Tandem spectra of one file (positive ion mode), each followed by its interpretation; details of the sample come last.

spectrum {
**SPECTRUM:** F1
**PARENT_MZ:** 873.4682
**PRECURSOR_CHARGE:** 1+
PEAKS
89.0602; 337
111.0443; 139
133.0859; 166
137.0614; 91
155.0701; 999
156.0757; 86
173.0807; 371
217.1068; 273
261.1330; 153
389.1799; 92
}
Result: Ion formula probably C40H73O20+. Another ion of the same compound would help confirm this. It comes off at 4.5 min.
Assigned peaks: 89.0602 C4H9O2+ | 111.0443 C6H7O2+ | 173.0807 C8H13O4+ | 217.1068 C10H17O5+ | 261.1330 C12H21O6+ | 389.1799 C18H29O9+

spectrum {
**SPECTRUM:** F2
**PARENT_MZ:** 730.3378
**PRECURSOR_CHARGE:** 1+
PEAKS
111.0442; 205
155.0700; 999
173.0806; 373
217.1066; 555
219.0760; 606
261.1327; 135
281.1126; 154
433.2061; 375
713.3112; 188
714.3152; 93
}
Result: Precursor loses NH3 to 713.3112. Formula: undetermined. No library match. It comes off at 4.7 min.

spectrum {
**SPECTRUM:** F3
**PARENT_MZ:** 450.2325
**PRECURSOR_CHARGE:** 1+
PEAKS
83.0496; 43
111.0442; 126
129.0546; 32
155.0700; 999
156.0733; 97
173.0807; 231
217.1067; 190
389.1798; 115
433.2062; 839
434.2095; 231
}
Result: [M+NH4]+ of C20H32O10, probably 1,4,7,14,17,20-hexaoxacyclohexacosane-8,13,21,26-tetrone, O=C1CCCCC(=O)OCCOCCOC(=O)CCCCC(=O)OCCOCCO1. Class: Carboxylic acids and derivatives. It comes off at 4.7 min.
Assigned peaks: 83.0496 C5H7O+ | 111.0442 C6H7O2+ | 173.0807 C8H13O4+ | 217.1067 C10H17O5+ | 389.1798 C18H29O9+ (loss of C2H7NO) | 433.2062 C20H33O10+ (loss of NH3)
Chance of each structure for C20H32O10 [M+NH4]+: 0.74 1,4,7,14,17,20-hexaoxacyclohexacosane-8,13,21,26-tetrone, O=C1CCCCC(=O)OCCOCCOC(=O)CCCCC(=O)OCCOCCO1 | 0.26 something else

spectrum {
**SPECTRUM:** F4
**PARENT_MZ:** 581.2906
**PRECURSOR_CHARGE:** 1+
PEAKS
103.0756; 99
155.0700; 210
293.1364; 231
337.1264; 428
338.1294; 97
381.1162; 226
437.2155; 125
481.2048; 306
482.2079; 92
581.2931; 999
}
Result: Formula: undetermined. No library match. It comes off at 4.7 min.

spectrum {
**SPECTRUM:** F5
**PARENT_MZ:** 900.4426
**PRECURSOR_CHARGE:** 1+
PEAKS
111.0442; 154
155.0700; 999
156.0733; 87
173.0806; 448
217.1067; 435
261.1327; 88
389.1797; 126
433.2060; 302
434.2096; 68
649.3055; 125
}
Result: Ion C40H70NO21+, likely [M+NH4]+ of C40H66O21; structure open. It comes off at 4.8 min.
Assigned peaks: 111.0442 C6H7O2+ | 173.0806 C8H13O4+ | 217.1067 C10H17O5+ | 261.1327 C12H21O6+ | 389.1797 C18H29O9+ | 433.2060 C20H33O10+ | 649.3055 C30H49O15+

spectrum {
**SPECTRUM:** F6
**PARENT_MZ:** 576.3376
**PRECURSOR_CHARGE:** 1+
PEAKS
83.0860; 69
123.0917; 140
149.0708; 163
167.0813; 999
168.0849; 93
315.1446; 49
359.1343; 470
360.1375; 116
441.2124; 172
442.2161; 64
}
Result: Low-mass fragments fit 123.0917 C7H11N2+, 83.0860 C6H11+. Formula: undetermined. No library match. It comes off at 4.7 min.

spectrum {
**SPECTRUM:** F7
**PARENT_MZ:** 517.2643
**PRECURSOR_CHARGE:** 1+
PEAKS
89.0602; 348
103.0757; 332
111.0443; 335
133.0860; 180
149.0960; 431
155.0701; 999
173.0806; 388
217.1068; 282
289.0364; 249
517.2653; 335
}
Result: Low-mass fragments fit 89.0602 C4H9O2+. Candidate ion formulas, none certain: C26H37N4O7+ (score 0.13, explains 93%). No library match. It comes off at 4.7 min.

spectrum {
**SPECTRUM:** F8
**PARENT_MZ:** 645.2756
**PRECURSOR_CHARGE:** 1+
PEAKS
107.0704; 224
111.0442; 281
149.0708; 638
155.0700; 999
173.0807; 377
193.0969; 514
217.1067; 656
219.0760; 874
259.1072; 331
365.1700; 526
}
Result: Low-mass fragments fit 107.0704 C4H11O3+. Formula: undetermined. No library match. It comes off at 4.7 min.

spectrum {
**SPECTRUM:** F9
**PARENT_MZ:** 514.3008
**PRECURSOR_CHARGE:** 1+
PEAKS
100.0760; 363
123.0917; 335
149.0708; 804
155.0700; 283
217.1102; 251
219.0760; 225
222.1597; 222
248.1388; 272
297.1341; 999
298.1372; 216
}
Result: Ion formula probably C27H40N5O5+. It comes off at 4.7 min.
Assigned peaks: 100.0760 C5H10NO+ | 123.0917 C7H11N2+ | 149.0708 C8H9N2O+ | 219.0760 C11H11N2O3+ | 222.1597 C12H20N3O+ | 248.1388 C13H18N3O2+ | 297.1341 C16H17N4O2+

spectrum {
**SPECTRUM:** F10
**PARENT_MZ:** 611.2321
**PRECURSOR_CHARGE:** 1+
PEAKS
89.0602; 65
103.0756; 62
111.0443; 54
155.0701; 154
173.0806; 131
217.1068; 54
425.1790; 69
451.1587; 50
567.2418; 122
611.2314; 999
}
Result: Precursor loses CO2 to 567.2418. Low-mass fragments fit 89.0602 C4H9O2+. Formula: undetermined. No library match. It comes off at 4.8 min.

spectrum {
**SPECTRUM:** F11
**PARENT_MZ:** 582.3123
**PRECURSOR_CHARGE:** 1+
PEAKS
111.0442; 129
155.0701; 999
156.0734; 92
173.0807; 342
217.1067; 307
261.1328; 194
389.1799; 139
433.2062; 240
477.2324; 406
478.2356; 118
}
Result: Ion formula probably C26H48NO13+. It comes off at 4.6 min.
Assigned peaks: 111.0442 C6H7O2+ | 173.0807 C8H13O4+ | 217.1067 C10H17O5+ | 261.1328 C12H21O6+ | 389.1799 C18H29O9+ (loss of C8H19NO4) | 433.2062 C20H33O10+ (loss of C6H15NO3) | 477.2324 C22H37O11+ (loss of C4H11NO2)

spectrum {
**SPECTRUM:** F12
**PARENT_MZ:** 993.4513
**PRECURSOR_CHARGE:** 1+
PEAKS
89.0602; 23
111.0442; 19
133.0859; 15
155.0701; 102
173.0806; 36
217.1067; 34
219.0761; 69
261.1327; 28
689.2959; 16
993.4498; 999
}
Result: Ion C44H74NaO23+, likely [M+Na]+ of C44H74O23; structure open. Another ion of the same compound would help confirm this. It comes off at 4.8 min.
Assigned peaks: 89.0602 C4H9O2+ | 111.0442 C6H7O2+ | 173.0806 C8H13O4+ | 689.2959 C30H50NaO16+ | 993.4498 C44H74NaO23+ precursor

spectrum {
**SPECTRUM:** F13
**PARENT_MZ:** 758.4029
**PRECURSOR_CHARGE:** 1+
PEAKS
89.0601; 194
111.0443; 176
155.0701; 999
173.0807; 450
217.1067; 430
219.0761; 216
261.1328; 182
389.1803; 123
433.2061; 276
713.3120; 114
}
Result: Low-mass fragments fit 89.0601 C4H9O2+. Formula: undetermined. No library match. It comes off at 4.6 min.

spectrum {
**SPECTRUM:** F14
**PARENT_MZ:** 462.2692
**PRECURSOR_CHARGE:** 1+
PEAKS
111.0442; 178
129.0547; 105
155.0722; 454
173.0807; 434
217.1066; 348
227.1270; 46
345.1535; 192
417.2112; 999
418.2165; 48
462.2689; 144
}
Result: Precursor loses C2H7N to 417.2112. Candidate ion formulas, none certain: C22H40NO9+ (score 0.36, explains 88%). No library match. It comes off at 4.7 min.

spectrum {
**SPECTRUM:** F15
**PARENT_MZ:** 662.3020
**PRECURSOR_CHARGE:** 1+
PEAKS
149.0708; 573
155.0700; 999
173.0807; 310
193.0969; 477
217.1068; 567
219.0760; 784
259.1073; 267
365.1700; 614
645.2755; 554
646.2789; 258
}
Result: Ion formula probably C31H44N5O11+. It comes off at 4.6 min.
Assigned peaks: 149.0708 C8H9N2O+ | 173.0807 C8H13O4+ | 193.0969 C10H13N2O2+ | 217.1068 C10H17O5+ | 219.0760 C11H11N2O3+ | 259.1073 C14H15N2O3+ | 645.2755 C31H41N4O11+ (loss of NH3)

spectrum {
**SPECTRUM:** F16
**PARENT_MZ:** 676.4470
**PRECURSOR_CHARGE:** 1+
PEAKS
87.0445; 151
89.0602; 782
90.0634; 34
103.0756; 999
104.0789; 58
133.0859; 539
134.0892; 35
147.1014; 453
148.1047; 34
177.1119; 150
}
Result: Ion C31H66NO14+, likely [M+NH4]+ of C31H62O14; structure open. It comes off at 4.6 min.
Assigned peaks: 87.0445 C4H7O2+ | 89.0602 C4H9O2+ | 103.0756 C5H11O2+ | 147.1014 C7H15O3+ | 177.1119 C8H17O4+

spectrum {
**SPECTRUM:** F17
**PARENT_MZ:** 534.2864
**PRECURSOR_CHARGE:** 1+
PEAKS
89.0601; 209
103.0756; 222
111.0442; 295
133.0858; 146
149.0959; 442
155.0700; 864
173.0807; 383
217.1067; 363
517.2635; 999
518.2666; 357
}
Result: Precursor loses NH3 to 517.2635. Low-mass fragments fit 89.0601 C4H9O2+. Candidate ion formulas, none certain: C27H45NNaO6S+ (score 0.14, explains 97%). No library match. It comes off at 4.7 min.

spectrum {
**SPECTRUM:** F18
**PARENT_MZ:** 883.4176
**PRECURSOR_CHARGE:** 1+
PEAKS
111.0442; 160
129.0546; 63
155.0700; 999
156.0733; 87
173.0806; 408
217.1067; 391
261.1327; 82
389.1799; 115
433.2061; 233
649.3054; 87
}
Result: Ion formula probably C40H67O21+. It comes off at 4.8 min.
Assigned peaks: 111.0442 C6H7O2+ | 129.0546 C6H9O3+ | 173.0806 C8H13O4+ | 217.1067 C10H17O5+ | 261.1327 C12H21O6+ | 389.1799 C18H29O9+ | 433.2061 C20H33O10+ | 649.3054 C30H49O15+

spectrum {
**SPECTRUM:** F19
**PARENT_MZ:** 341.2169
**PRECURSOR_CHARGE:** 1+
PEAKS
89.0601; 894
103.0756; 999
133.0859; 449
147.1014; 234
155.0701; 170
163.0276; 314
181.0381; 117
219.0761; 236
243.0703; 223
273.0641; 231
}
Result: Tentatively COCCOCCOCCOCCOCCOCCOCCO or a related isomer (C15H32O8, [M+H]+). Class: Organooxygen compounds. It comes off at 4.6 min.
Assigned peaks: 89.0601 C4H9O2+ | 103.0756 C5H11O2+ | 147.1014 C7H15O3+ (loss of C8H18O5)
Chance of each structure for C15H32O8 [M+H]+: 0.27 COCCOCCOCCOCCOCCOCCOCCO | 0.73 something else

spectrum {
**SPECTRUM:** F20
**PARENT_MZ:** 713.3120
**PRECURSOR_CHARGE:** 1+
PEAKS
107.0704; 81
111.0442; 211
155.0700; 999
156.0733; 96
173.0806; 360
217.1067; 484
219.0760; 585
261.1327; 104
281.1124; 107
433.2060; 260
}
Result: Low-mass fragments fit 107.0704 C4H11O3+. Formula: undetermined. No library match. It comes off at 4.7 min.

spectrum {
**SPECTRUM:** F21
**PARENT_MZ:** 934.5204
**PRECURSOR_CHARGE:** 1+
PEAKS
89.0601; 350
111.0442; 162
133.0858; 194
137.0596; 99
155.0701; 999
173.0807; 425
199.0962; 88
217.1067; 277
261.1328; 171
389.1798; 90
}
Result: Low-mass fragments fit 89.0601 C4H9O2+. Formula: undetermined. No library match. It comes off at 4.5 min.

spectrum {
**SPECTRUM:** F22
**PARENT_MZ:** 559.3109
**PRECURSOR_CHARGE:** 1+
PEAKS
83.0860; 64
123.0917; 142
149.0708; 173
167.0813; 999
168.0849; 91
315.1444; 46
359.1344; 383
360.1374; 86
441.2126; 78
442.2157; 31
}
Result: Low-mass fragments fit 123.0917 C7H11N2+, 83.0860 C6H11+. Formula: undetermined. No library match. It comes off at 4.7 min.

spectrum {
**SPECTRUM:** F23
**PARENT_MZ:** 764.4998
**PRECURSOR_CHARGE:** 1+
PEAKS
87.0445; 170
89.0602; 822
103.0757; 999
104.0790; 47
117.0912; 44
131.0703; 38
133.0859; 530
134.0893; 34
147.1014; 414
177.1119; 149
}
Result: Low-mass fragments fit 89.0602 C4H9O2+, 87.0445 C4H7O2+. Formula: undetermined. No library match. It comes off at 4.6 min.

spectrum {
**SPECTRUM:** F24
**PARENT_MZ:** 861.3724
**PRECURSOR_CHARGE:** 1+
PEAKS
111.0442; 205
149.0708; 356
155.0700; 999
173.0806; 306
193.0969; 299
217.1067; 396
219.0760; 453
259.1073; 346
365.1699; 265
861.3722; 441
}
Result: Formula: undetermined. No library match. It comes off at 4.8 min.

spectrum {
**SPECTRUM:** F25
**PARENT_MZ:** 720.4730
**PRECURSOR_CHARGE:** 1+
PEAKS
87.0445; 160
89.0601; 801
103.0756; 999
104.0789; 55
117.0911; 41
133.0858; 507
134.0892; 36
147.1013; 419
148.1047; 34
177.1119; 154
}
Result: Ion C33H70NO15+, likely [M+NH4]+ of C33H66O15; structure open. It comes off at 4.6 min.
Assigned peaks: 87.0445 C4H7O2+ | 89.0601 C4H9O2+ | 103.0756 C5H11O2+ | 117.0911 C6H13O2+ | 147.1013 C7H15O3+ | 177.1119 C8H17O4+

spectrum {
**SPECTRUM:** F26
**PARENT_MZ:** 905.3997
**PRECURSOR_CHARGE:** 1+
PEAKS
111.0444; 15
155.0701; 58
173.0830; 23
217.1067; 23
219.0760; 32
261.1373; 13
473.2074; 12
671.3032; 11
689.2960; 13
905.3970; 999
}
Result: Ion C40H66NaO21+, likely [M+Na]+ of C40H66O21; structure open. Another ion of the same compound would help confirm this. It comes off at 4.8 min.
Assigned peaks: 111.0444 C6H7O2+ | 671.3032 C25H51O20+ | 689.2960 C30H50NaO16+ | 905.3970 C40H66NaO21+ precursor

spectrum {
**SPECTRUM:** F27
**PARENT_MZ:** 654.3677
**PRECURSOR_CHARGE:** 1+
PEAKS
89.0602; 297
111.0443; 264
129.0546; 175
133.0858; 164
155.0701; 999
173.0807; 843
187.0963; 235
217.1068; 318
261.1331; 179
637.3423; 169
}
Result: Ion formula probably C30H56NO14+. It comes off at 4.8 min.
Assigned peaks: 89.0602 C4H9O2+ | 111.0443 C6H7O2+ | 129.0546 C6H9O3+ | 173.0807 C8H13O4+ | 187.0963 C9H15O4+ | 217.1068 C10H17O5+ | 261.1331 C12H21O6+ | 637.3423 C30H53O14+ (loss of NH3)

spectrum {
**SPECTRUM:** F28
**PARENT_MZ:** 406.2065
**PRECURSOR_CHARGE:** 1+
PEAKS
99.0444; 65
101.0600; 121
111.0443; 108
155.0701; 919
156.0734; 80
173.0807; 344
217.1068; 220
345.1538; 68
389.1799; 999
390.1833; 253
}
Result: Tentatively 1,4,7,14,17-pentaoxacyclotricosane-8,13,18,23-tetrone, O=C1CCCCC(=O)OCCOC(=O)CCCCC(=O)OCCOCCO1 or a related isomer (C18H28O9, [M+NH4]+). It comes off at 4.8 min.
Assigned peaks: 99.0444 C5H7O2+ | 101.0600 C5H9O2+ | 111.0443 C6H7O2+ | 173.0807 C8H13O4+ | 217.1068 C10H17O5+ (loss of C8H15NO4) | 345.1538 C16H25O8+ (loss of C2H7NO) | 389.1799 C18H29O9+ (loss of NH3)
Chance of each structure for C18H28O9 [M+NH4]+: 0.36 1,4,7,14,17-pentaoxacyclotricosane-8,13,18,23-tetrone, O=C1CCCCC(=O)OCCOC(=O)CCCCC(=O)OCCOCCO1 | 0.64 something else

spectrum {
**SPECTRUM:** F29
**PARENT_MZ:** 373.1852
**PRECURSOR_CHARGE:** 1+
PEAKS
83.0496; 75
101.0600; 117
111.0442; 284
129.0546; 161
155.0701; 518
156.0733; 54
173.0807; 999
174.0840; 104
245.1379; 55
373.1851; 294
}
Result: Ion C18H29O8+, likely [M+H]+ of C18H28O8; structure open. It comes off at 4.7 min.
Assigned peaks: 83.0496 C5H7O+ | 101.0600 C5H9O2+ | 111.0442 C6H7O2+ | 129.0546 C6H9O3+ | 173.0807 C8H13O4+ | 245.1379 C12H21O5+ (loss of C6H8O3) | 373.1851 C18H29O8+ precursor
Chance of each structure for C18H28O8 [M+H]+: 0.12 O=C1CCCCC(=O)OCCOC(=O)CCCCC(=O)OCCCCO1 (in silico) | 0.03 O=C1CCCCC(=O)OCCCCOC(=O)CCC(=O)OCCCCO1 (in silico) | 0.85 something else

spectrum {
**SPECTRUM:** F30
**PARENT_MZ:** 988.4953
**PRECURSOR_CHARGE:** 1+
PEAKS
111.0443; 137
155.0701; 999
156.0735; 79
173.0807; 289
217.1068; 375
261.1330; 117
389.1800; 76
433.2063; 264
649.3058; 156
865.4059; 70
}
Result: Ion C44H78NO23+, likely [M+NH4]+ of C44H74O23; structure open. It comes off at 4.8 min.
Assigned peaks: 111.0443 C6H7O2+ | 173.0807 C8H13O4+ | 217.1068 C10H17O5+ | 261.1330 C12H21O6+ | 389.1800 C18H29O9+ | 433.2063 C20H33O10+ | 649.3058 C30H49O15+

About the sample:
Source: Homo sapiens
MS platform: Q Exactive
Preparation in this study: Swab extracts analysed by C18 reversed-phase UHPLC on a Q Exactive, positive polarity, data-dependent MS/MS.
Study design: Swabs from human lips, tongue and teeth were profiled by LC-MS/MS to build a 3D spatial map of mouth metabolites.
Method: C18 RP-UHPLC, Q Exactive, positive mode
Material: mouth swab
Project: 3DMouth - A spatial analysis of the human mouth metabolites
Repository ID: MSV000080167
